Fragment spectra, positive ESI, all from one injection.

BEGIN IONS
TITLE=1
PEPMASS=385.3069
95.0855 28 C7H11+
105.0680 29 C8H9+
107.0836 29 C8H11+
109.1013 32 C8H13+
119.0841 58 C9H11+
123.1131 38
131.0845 27 C10H11+
133.0997 76 C10H13+
135.1145 33
143.0842 41 C11H11+
145.1000 56 C11H13+
147.1149 57 C11H15+
149.1300 39
157.0985 53
159.1153 67 C12H15+
161.1308 46 C12H17+
167.0840 28 C13H11+
171.1175 54 C13H15+
173.1335 64
185.1312 34 C14H17+
187.1473 44 C14H19+
189.1615 30 C14H21+
197.1304 40 C15H17+
213.1613 39 C16H21+
215.1776 37 C16H23+
224.0798 27
227.1746 27
241.1909 66
255.2088 48 C19H27+
257.1847 27
310.2593 27
349.2786 30
350.2893 44
353.2455 78
367.3054 32
385.3085 100 C26H41O2+ precursor
END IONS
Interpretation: Ion formula C26H41O2+; adduct and structure open. This scan alone may not settle the call. (p = 0.93). Elutes at 413 s.

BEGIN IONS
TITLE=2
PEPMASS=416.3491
105.0683 1 C8H9+
107.0830 2
114.0913 2 C6H12NO+
119.0847 1 C9H11+
121.1013 2 C9H13+
124.1115 2 C8H14N+
126.1258 3 C8H16N+
127.0407 1
130.0636 3 C9H8N+
131.0829 2
135.1152 2 C10H15+
145.1008 3 C11H13+
147.1150 3 C11H15+
159.1152 4 C12H15+
160.1176 2
161.1304 23 C12H17+
162.1338 3
166.0853 3 C9H12NO2+
173.1311 4 C13H17+
175.1451 1
180.0986 2
187.1471 1 C14H19+
199.1468 1 C15H19+
213.1625 2 C16H21+
215.1788 1 C16H23+
230.1188 1
255.2087 17 C19H27+
256.2118 4
273.2188 20 C19H29O+
274.2228 4
280.1155 1
295.1412 18
343.1577 1
398.3380 18 C27H44NO+ (H2O lost)
399.3413 5
416.3491 100 C27H46NO2+ precursor
END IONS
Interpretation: [M+H]+ of C27H45NO2; best candidate, uncertain: Tomatidine, CC1CCC2(NC1)OC1CC3C4CCC5CC(O)CCC5(C)C4CCC3(C)C1C2C. Class: Steroids and steroid derivatives. (p = 0.63). Elutes at 409 s.
Ranked candidates for C27H45NO2 [M+H]+: Tomatidine, CC1CCC2(NC1)OC1CC3C4CCC5CC(O)CCC5(C)C4CCC3(C)C1C2C 0.63; CC1=C(CCC(C)CN)OC2CC3C4CCC5CC(O)CCC5(C)C4CCC3(C)C12 0.08; something else 0.29

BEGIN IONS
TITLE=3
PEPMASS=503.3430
100.0733 10
105.0679 8 C8H9+
107.0848 11 C8H11+
123.0821 8
133.0587 23 C4H9N2O3+
147.0755 10 C5H11N2O3+
157.0955 8 C7H13N2O2+
159.1150 16 C12H15+
161.1289 14 C7H17N2O2+
165.0881 9
180.1007 10 C10H14NO2+
187.1427 9 C9H19N2O2+
213.1617 11 C16H21+
215.1735 10 C11H23N2O2+
219.1351 8
225.1261 9 C16H17O+
229.1549 15 C11H21N2O3+
243.1735 9 C17H23O+
257.1845 9 C13H25N2O3+
274.1440 9 C16H20NO3+
301.1513 9 C17H21N2O3+
317.2232 8 C19H29N2O2+
319.2383 8 C19H31N2O2+
321.2543 17
329.8870 8
335.2333 10 C19H31N2O3+
339.2650 25
447.2553 8
454.2953 11 C28H40NO4+ (CH7NO lost)
464.2787 16
467.3244 22 C29H43N2O3+ (2 H2O lost)
471.3206 16 C28H43N2O4+ (CH4O lost)
485.3325 100 C29H45N2O4+ (H2O lost)
486.3354 26
501.3149 11
503.3414 76 C29H47N2O5+ precursor
END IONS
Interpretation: Best ion formula, uncertain: C29H47N2O5+. This scan alone may not settle the call. (p = 0.55). Elutes at 406 s.

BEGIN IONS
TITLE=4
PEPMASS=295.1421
85.0203 9
105.0661 7 C3H9N2O2+
109.1000 12 C8H13+
130.0651 17 C9H8N+
131.0717 8
132.0803 8 C9H10N+
134.0963 13 C9H12N+
136.0751 11 C8H10NO+
137.0595 13 C8H9O2+
145.1069 9
148.0692 9
160.0828 13
164.0694 16 C9H10NO2+
169.0589 7
171.1049 8
178.0868 13 C10H12NO2+
180.0740 7
195.1708 7
198.1115 9
207.0893 10 C14H11N2+ (C4H8O2 lost)
208.0878 8
208.1114 10 C15H14N+ (C3H5NO2 lost)
220.0976 16
221.1059 29 C15H13N2+ (C3H6O2 lost)
222.1109 25
234.1189 10
235.1210 40 C16H15N2+ (C2H4O2 lost)
236.1253 24
237.1299 14
249.1338 14
249.1639 8
277.1310 21 C18H17N2O+ (H2O lost)
279.1064 8
280.1177 35
281.1165 9
295.1401 100 C18H19N2O2+ precursor
END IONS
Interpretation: Best ion formula, uncertain: C18H19N2O2+. (p = 0.66). Elutes at 412 s.

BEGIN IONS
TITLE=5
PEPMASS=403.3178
107.0844 36 C8H11+
113.0928 20
119.0846 33 C9H11+
121.1004 42 C9H13+
131.0891 25
133.1028 40
135.1155 22 C10H15+
145.0993 89 C11H13+
147.1140 64
157.1017 26 C12H13+
159.1141 43
161.1315 19 C12H17+
163.1078 22
173.1298 24
175.1454 34
185.1304 35 C14H17+
187.1476 25 C14H19+
199.1469 43 C15H19+
201.1627 29 C15H21+
211.1447 24
213.1623 59 C16H21+
215.1789 33 C16H23+
227.1774 36 C17H23+
228.1782 18
229.1940 21 C17H25+
239.1750 24
241.1963 28 C18H25+
253.1932 55
254.2040 33
255.2077 46 C19H27+
257.1903 18 C18H25O+
281.2187 24
349.2859 22 C26H37+ (3 H2O lost)
367.2941 48
385.3079 100 C26H41O2+ (H2O lost)
386.3095 40
END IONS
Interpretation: Likely formula C26H46O5 ([M+H-2H2O]+, ion C26H43O3+). Class: Steroids and steroid derivatives. This scan alone may not settle the call. (p = 0.82). Elutes at 414 s.
Ranked candidates for C26H46O5 [M+H-2H2O]+: CC(CCC(O)CCO)C1CCC2C3C(O)CC4CC(O)CCC4(C)C3CC(O)C12C 0.09; CC(O)C(O)CCC(C)C1CCC2C3C(O)CC4CC(O)CCC4(C)C3CC(O)C12C 0.03; something else 0.88

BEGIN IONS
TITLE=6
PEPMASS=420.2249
130.0638 16 C9H8N+
164.0689 2
166.0847 30 C9H12NO2+
167.0870 3
180.0997 10 C10H14NO2+
235.1202 2
280.1161 3
295.1420 100 C18H19N2O2+
296.1447 18
297.1494 2
385.3065 3
END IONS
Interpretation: Best ion formula, uncertain: C25H30N3O3+. (p = 0.61). Elutes at 413 s.

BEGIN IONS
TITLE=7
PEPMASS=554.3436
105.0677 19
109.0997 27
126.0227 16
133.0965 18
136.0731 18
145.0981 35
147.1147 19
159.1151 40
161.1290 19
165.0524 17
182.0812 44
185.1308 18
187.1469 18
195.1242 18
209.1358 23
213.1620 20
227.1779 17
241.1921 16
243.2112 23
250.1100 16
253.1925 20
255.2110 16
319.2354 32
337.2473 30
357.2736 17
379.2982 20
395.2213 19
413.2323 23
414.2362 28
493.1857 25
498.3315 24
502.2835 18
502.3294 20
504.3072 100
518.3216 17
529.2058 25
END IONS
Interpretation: Precursor loses 2 H2O to 518.3216. Elutes at 409 s.

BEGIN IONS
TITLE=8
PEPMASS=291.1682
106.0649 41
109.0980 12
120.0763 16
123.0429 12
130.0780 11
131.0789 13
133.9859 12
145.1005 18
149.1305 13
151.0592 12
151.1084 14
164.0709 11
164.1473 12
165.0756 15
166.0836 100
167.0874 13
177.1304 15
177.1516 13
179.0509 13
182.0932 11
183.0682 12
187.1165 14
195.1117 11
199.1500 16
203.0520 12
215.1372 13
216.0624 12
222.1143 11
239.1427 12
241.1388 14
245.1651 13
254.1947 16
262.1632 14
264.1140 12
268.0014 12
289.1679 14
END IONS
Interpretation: Best ion formula, uncertain: C16H23N2O3+. This scan alone may not settle the call. Some main peaks are unassigned, so the spectrum may be mixed. Elutes at 412 s.

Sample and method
Listed for the study as a whole: Homo sapiens, Rattus norvegicus
Instrument: maXis
Preparation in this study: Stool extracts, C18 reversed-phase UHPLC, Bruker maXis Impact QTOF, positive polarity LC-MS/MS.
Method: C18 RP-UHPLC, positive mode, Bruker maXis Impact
Material: stool
Study: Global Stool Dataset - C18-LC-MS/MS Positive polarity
Keywords: Stool
MassIVE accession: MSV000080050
